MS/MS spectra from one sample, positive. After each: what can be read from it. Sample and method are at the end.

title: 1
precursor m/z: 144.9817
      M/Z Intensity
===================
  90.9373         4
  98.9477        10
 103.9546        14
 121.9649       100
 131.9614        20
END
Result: Likely inorganic or metal-containing ion. Observed at 10.1 min.

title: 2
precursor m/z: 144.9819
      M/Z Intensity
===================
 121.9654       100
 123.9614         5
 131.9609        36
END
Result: Likely inorganic or metal-containing ion. Observed at 10.1 min.

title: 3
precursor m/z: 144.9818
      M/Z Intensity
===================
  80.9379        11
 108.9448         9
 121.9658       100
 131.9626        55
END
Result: Likely inorganic or metal-containing ion. A better scan would help confirm this. Observed at 10.2 min.

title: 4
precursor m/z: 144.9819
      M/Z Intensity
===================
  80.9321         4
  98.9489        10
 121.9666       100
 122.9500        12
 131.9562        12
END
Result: Likely iron adduct ion: FeC3H7NO2+. A better scan would help confirm this. Observed at 10.2 min.

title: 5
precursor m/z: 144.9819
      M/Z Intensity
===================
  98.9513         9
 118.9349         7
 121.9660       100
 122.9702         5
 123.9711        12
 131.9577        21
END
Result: Likely inorganic or metal-containing ion. Observed at 10.3 min.

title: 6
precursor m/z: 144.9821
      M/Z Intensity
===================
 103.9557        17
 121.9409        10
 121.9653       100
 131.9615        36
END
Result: Likely inorganic or metal-containing ion. Observed at 10.4 min.

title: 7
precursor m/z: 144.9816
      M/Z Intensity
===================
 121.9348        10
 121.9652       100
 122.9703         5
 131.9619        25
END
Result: Likely iron adduct ion: FeC3H7NO2+. A better scan would help confirm this. Observed at 10.4 min.

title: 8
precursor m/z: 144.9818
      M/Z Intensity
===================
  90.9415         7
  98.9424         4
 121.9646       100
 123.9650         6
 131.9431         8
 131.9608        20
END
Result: Likely inorganic or metal-containing ion. Observed at 10.4 min.

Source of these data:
Mass spectrometer: Maxis II HD
Preparation in this study: Commercial lipid standards diluted in solvent, 5 uL injected, positive ion mode on a Maxis II HD qTOF.
Study design: Commercial lipid standards and lipid mixtures (sphingolipids, gangliosides, ceramides, fatty acid methyl esters) were analysed by qTOF mass spectrometry to build a reference spectral library. There is no biological comparison.
Method: positive mode, Maxis II HD qTOF
Run type: standard
Dataset: Lipid standards and lipid mixtures
Accession: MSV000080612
